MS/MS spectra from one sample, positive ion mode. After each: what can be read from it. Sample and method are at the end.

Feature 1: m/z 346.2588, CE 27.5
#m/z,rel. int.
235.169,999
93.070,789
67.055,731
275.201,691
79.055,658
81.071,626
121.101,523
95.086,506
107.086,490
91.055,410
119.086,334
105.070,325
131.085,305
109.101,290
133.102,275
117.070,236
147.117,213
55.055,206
Tentatively the lipid FA 18:2;O3 (C18H32O5, [M+NH4]+).

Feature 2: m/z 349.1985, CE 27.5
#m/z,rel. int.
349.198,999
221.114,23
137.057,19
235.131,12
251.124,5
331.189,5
Neutral losses: H2O to 331.189. Ion C18H30NaO5+, likely [M+Na]+ of C18H30O5; structure open.

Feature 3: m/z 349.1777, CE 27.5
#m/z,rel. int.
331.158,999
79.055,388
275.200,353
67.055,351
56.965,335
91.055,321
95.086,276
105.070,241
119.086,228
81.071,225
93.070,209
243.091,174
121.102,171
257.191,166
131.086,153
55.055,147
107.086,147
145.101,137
Low-mass fragments fit 121.102 C9H13+, 119.086 C9H11+, 105.070 C8H9+, 93.070 C7H9+, 91.055 C7H7+. Possible markers: 91.055 (benzyl or tropylium).

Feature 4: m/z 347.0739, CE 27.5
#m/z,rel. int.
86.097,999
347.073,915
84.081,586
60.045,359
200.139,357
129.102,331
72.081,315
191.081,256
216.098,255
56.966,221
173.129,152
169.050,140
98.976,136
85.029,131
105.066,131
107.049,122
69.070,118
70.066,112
Low-mass fragments fit 169.050 C8H9O4+, 129.102 C6H13N2O+, 86.097 C5H12N+, 85.029 C4H5O2+, 84.081 C5H10N+. Possible markers: 86.097 (leucine or isoleucine immonium), 84.081 (lysine or pipecolate immonium).

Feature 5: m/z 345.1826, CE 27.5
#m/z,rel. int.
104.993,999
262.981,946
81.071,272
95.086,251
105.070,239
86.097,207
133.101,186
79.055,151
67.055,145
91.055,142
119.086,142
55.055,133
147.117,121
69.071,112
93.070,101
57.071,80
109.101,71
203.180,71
Low-mass fragments fit 147.117 C11H15+, 133.101 C10H13+, 119.086 C9H11+, 105.070 C8H9+, 93.070 C7H9+.

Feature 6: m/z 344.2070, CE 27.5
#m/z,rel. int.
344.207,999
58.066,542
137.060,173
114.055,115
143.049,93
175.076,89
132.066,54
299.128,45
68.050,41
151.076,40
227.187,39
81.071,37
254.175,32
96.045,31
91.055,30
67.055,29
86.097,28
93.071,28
Tentative composition C17H30NO6+.

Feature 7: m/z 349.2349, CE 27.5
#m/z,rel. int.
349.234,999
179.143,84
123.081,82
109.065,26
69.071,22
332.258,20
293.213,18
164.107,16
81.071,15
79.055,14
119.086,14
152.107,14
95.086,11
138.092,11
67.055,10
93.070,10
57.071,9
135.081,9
Peaks explained: 179.143 C12H19O+, 123.081 C8H11O+, 109.065 C7H9O+, 69.071 C5H9+. Tentative composition C19H34NaO4+.

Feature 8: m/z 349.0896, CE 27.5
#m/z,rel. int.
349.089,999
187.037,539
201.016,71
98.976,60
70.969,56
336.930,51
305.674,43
Neutral losses: C6H10O5 to 187.037. Main product ions: 201.016 C9H6NaO4+, 187.037 C9H8NaO3+. Tentative composition C15H18NaO8+.
Possible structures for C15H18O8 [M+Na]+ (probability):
  Coumaroyl Hexoside, O=C(C=Cc1ccc(O)cc1)OC1OC(CO)C(O)C(O)C1O, p=0.28
  something else, p=0.72

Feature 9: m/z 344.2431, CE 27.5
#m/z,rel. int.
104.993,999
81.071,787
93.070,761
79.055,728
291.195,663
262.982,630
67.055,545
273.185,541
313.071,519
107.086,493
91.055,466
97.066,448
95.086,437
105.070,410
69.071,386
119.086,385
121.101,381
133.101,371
Composition C18H34NO5+; not identified further.

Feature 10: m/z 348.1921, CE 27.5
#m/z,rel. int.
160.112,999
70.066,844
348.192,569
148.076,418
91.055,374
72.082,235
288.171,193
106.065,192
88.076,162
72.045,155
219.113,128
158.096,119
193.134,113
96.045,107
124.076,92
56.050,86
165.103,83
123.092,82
Neutral losses: C2H4O2 to 288.171. Main product ions: 160.112 C11H14N+, 148.076 C9H10NO+, 91.055 C7H7+, 70.066 C4H8N+. Tentative composition C18H26N3O4+.
Possible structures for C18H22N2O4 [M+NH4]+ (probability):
  Z-Pro-prolinal, O=CC1CCCN1C(=O)C1CCCN1C(=O)OCc1ccccc1, p=0.25
  something else, p=0.75

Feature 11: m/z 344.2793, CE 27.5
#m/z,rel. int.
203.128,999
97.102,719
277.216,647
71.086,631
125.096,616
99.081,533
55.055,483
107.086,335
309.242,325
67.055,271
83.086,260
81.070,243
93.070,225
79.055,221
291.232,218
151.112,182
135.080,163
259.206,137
Neutral losses: H2O + NH3 to 309.242. Ion C19H38NO4+, likely [M+NH4]+ of C19H34O4; structure open.

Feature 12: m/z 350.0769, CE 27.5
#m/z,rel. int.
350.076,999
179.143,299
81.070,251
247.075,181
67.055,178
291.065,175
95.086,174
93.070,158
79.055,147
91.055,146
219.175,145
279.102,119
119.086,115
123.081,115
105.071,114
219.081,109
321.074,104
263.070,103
Low-mass fragments fit 123.081 C8H11O+, 119.086 C9H11+, 95.086 C7H11+, 93.070 C7H9+, 81.070 C6H9+.

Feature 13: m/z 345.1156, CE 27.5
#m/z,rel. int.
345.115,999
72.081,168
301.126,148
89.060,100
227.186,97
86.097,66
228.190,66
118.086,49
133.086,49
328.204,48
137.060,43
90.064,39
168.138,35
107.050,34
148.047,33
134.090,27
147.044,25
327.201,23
Neutral losses: CO2 to 301.126. Low-mass fragments fit 133.086 C6H13O3+, 118.086 C5H12NO2+, 107.050 C7H7O+, 89.060 C4H9O2+, 86.097 C5H12N+. Possible markers: 133.086 (polyethylene glycol unit), 89.060 (polyethylene glycol unit), 86.097 (leucine or isoleucine immonium).

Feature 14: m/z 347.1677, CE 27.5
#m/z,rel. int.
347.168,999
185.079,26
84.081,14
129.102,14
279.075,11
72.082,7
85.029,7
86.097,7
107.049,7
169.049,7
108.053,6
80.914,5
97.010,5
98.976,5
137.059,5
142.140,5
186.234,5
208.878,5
Low-mass fragments fit 129.102 C6H13N2O+, 107.049 C7H7O+, 86.097 C5H12N+, 85.029 C4H5O2+, 84.081 C5H10N+. Possible markers: 86.097 (leucine or isoleucine immonium), 84.081 (lysine or pipecolate immonium).

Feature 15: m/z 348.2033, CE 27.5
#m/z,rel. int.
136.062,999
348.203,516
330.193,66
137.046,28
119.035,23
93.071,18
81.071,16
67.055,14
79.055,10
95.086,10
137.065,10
Assigned ions: 330.193 C17H24N5O2+, 136.062 C5H6N5+. Ion C17H26N5O3+, likely [M+H]+ of C17H25N5O3; structure open.
Possible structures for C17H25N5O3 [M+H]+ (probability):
  O=C(O)CCCCCCCCCCC(=O)Nc1ncnc2nc[nH]c12 (in silico), p=0.16
  something else, p=0.84

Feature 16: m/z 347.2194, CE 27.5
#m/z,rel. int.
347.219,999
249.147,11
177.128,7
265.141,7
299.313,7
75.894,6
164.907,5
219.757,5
Fragments: 249.147 C13H22NaO3+, 177.128 C12H17O+. Ion C19H32NaO4+, likely [M+Na]+ of C19H32O4; structure open.

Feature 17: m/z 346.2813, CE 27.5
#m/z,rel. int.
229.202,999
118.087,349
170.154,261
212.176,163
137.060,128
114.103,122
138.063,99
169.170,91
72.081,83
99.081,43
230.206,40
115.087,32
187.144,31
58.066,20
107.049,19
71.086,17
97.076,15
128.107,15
Low-mass fragments fit 170.154 C10H20NO+, 169.170 C10H21N2+, 118.087 C5H12NO2+, 114.103 C5H12N3+.

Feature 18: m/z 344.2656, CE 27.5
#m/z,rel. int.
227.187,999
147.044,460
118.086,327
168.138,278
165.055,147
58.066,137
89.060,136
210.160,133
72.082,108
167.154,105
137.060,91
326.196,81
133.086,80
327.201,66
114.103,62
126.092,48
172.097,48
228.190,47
Low-mass fragments fit 168.138 C10H18NO+, 167.154 C10H19N2+, 133.086 C6H13O3+, 118.086 C5H12NO2+, 89.060 C4H9O2+.

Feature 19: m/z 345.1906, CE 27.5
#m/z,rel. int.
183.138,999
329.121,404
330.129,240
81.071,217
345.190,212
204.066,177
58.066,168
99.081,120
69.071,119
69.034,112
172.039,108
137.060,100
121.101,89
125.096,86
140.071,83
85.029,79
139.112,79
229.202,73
Neutral losses: C6H10O5 to 183.138. Ion C17H29O7+, likely [M+H]+ of C17H28O7; structure open.

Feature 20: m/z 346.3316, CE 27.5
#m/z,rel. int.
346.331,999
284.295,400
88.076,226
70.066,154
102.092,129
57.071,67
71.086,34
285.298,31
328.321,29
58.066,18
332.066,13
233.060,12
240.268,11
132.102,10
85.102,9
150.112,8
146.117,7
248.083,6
[M+H]+ of C20H43NO3; a weak lead is 2-[2-(2-hydroxyethoxy)ethyl-tetradecylamino]ethanol, CCCCCCCCCCCCCCN(CCO)CCOCCO or something close to it.
Possible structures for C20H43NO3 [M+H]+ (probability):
  2-[2-(2-hydroxyethoxy)ethyl-tetradecylamino]ethanol, CCCCCCCCCCCCCCN(CCO)CCOCCO, p=0.53
  something else, p=0.47

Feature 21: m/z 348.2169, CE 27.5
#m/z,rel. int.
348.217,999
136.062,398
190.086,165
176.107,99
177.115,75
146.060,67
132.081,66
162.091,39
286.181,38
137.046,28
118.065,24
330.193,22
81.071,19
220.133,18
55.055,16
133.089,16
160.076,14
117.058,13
Low-mass fragments fit 162.091 C10H12NO+, 137.046 C5H5N4O+, 136.062 C5H6N5+, 132.081 C9H10N+, 118.065 C8H8N+. Possible markers: 136.062 (protonated adenine).

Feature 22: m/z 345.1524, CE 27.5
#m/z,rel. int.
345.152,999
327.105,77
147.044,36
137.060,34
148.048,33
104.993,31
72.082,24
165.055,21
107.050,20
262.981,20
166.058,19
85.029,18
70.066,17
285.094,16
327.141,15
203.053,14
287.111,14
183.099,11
Neutral losses: H2O to 327.141, C6H10O5 to 183.099. Low-mass fragments fit 137.060 C8H9O2+, 107.050 C7H7O+.

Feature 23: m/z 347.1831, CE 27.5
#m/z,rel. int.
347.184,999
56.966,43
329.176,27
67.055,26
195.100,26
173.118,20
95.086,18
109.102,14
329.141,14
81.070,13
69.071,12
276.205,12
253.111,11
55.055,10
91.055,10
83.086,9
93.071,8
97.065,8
Tentative composition C18H28NaO5+.

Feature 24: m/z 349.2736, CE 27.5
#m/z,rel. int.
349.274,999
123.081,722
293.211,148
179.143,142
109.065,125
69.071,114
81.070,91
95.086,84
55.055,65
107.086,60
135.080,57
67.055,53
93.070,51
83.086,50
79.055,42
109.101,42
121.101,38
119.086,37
Neutral losses: C4H8 to 293.211. [M+H]+ of C22H36O3; a weak lead is 12,15-Epoxy-13,14-dimethyleicosa-10,12,14-trienoic acid, CCCCCc1oc(C=CCCCCCCCCC(=O)O)c(C)c1C or something close to it.
Possible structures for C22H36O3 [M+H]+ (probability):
  12,15-Epoxy-13,14-dimethyleicosa-10,12,14-trienoic acid, CCCCCc1oc(C=CCCCCCCCCC(=O)O)c(C)c1C, p=0.52
  something else, p=0.48

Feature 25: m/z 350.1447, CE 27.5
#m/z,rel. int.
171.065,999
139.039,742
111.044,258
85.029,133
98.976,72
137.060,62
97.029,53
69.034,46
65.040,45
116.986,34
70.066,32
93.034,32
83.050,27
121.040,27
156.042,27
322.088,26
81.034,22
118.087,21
[M+NH4]+ of C14H20O9; a weak lead is COc1ccc(O)c(OC2OC(CO)C(O)C(O)C2O)c1OC or something close to it. Likely class: Organooxygen compounds.
Possible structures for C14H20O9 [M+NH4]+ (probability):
  Koaburaside, COc1cc(OC2OC(CO)C(O)C(O)C2O)cc(OC)c1O, p=0.23
  Leonuriside A, COc1cc(O)cc(OC)c1OC1OC(CO)C(O)C(O)C1O, p=0.10
  COc1ccc(O)c(OC2OC(CO)C(O)C(O)C2O)c1OC, p=0.05
  something else, p=0.62

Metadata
Source given for the study: Rostellularia procumbens
Instrument: Q Exactive
Title: Reference metabolome of Rostellularia procumbens, several tissues, redundant spectra removed
